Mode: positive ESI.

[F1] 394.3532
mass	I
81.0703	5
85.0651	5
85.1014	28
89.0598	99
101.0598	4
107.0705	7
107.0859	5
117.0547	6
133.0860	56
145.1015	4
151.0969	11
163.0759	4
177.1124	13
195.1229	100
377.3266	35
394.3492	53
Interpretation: Precursor loses NH3 to 377.3266. By mass alone: 151.0969 C6H15O4+, 117.0547 C5H9O3+, 107.0705 C4H11O3+, 89.0598 C4H9O2+, 85.1014 C6H13+, 81.0703 C6H9+. Commonly read as 89.0598 (polyethylene glycol unit), though other structures fit. No confident formula. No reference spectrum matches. Retention time: 11.1 min.

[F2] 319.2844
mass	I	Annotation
81.0701	21	C6H9+
83.0860	14	C6H11+
85.0650	11	C5H9O+
85.1012	52	C6H13+
89.0599	100
93.0700	13	C7H9+
95.0856	19	C7H11+
107.0858	17	C8H11+
109.0650	12	C7H9O+
109.1014	19	C8H13+
113.0597	15	C6H9O2+
119.0858	12	C9H11+
121.1012	21
133.0862	21
133.1014	11
135.1165	12	C10H15+
145.1015	13
149.0960	15
149.1324	13	C11H17+
151.0967	41	C6H15O4+
161.0419	18
163.0755	14
175.0582	43
189.0730	36
203.0891	18
231.1185	11
259.1512	11
301.2180	15
Interpretation: Best ion formula, uncertain: C18H39O4+. Retention time: 11.1 min.

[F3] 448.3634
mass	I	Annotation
81.0703	25	C6H9+
83.0858	10	C6H11+
85.0650	22	C5H9O+
89.0598	28
93.0700	13	C7H9+
95.0857	26	C7H11+
97.0649	13	C6H9O+
103.0754	12	C5H11O2+
105.0699	15	C8H9+
107.0856	22	C8H11+
109.1010	30	C8H13+
111.0805	12	C7H11O+
119.0856	13	C9H11+
121.1014	13
123.1170	16	C9H15+
125.0959	13	C8H13O+
131.0859	12	C10H11+
133.0856	11
133.1010	11
147.1167	13	C11H15+
151.1120	10	C10H15O+
153.0913	13	C9H13O2+
154.1232	12	C9H16NO+
167.1066	9	C10H15O2+
186.1490	35	C10H20NO2+
199.1330	100	C11H19O3+
200.1368	54
201.1389	36
Interpretation: The ion is C24H50NO6+. This scan alone may not settle the call. Retention time: 11.1 min.

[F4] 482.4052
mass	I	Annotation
89.0598	100
133.0860	66
177.1123	18
195.1228	5	C8H19O5+
239.1490	5	C10H23O6+
283.1754	63	C12H27O7+
Interpretation: C25H56NO7+; most likely C25H52O7 as [M+NH4]+. No structure assigned. Class: Organooxygen compounds. Retention time: 11.1 min.
Chance of each structure for C25H52O7 [M+NH4]+: CCCCCCCCCCCCCOCCOCCOCCOCCOCCOCCO (0.27) | CCCCCCCCCCCC(C)OCCOCCOCCOCCOCCOCCO (in silico) (0.08) | something else (0.65)

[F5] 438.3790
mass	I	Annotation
85.1013	5	C6H13+
89.0598	100
133.0860	72
151.0966	7	C6H15O4+
177.1123	11
195.1228	5	C8H19O5+
239.1490	85	C10H23O6+
Interpretation: C23H52NO6+; most likely C23H48O6 as [M+NH4]+. No structure assigned. Class: Organooxygen compounds. Retention time: 11.1 min.
Chance of each structure for C23H48O6 [M+NH4]+: 2-[2-[2-[2-(2-tridecoxyethoxy)ethoxy]ethoxy]ethoxy]ethanol, CCCCCCCCCCCCCOCCOCCOCCOCCOCCO (0.20) | CCCCCCCCCCCC(C)OCCOCCOCCOCCOCCO (in silico) (0.11) | something else (0.69)

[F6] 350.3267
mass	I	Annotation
89.0598	67
107.0703	4	C4H11O3+
133.0860	13
151.0966	100	C6H15O4+
Interpretation: Tentatively 2-[2-(2-tridecoxyethoxy)ethoxy]ethanol, CCCCCCCCCCCCCOCCOCCOCCO or a related isomer (C19H40O4, [M+NH4]+). Class: Organooxygen compounds. Retention time: 11.1 min.
Chance of each structure for C19H40O4 [M+NH4]+: 2-[2-(2-tridecoxyethoxy)ethoxy]ethanol, CCCCCCCCCCCCCOCCOCCOCCO (0.50) | 2-[2-(2-tridecan-2-yloxyethoxy)ethoxy]ethanol, CCCCCCCCCCCC(C)OCCOCCOCCO (0.09) | something else (0.41)

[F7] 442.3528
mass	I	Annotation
81.0702	43	C6H9+
83.0860	18	C6H11+
85.0653	26	C5H9O+
85.0765	42
93.0550	37	C3H9O3+
93.0702	30	C7H9+
95.0492	100	C6H7O+
95.0859	57	C7H11+
97.0651	21	C6H9O+
107.0859	37	C8H11+
109.1014	43	C8H13+
113.0601	26	C6H9O2+
119.0860	20	C9H11+
121.1014	59
123.0807	20
133.1017	23
135.1174	30	C10H15+
145.1015	17	C11H13+
149.1330	20	C11H17+
159.1171	19	C12H15+
161.1332	20	C12H17+
167.1075	16	C10H15O2+
175.1495	16
185.1332	16	C14H17+
203.1443	24
221.1546	31	C14H21O2+
229.1793	17	C13H25O3+
442.3498	18	C25H48NO5+ (precursor)
Interpretation: Best ion formula, uncertain: C25H48NO5+. Retention time: 11.2 min.

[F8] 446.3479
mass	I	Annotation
81.0700	11	C6H9+
83.0858	5	C6H11+
85.0650	33	C5H9O+
93.0700	15	C7H9+
95.0855	12	C7H11+
99.0443	4	C5H7O2+
107.0856	18	C8H11+
109.0649	5	C7H9O+
109.1012	11	C8H13+
111.0807	8	C7H11O+
111.1169	18	C8H15+
121.1014	5
123.0804	6
125.0960	18	C8H13O+
129.1277	5	C8H17O+
135.0808	11
139.1121	5	C9H15O+
149.0962	17
153.0910	36	C9H13O2+
164.1072	12	C10H14NO+
166.1227	24	C10H16NO+
167.1068	8	C10H15O2+
185.1174	19	C10H17O3+
198.1493	6	C11H20NO2+
199.1329	100	C11H19O3+
199.1696	6	C12H23O2+
230.1760	5	C12H24NO3+
275.1858	8	C14H27O5+
Interpretation: Best ion formula, uncertain: C24H48NO6+. Retention time: 11.2 min.

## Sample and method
Source given for the study: environmental samples
MS platform: Q Exactive
Study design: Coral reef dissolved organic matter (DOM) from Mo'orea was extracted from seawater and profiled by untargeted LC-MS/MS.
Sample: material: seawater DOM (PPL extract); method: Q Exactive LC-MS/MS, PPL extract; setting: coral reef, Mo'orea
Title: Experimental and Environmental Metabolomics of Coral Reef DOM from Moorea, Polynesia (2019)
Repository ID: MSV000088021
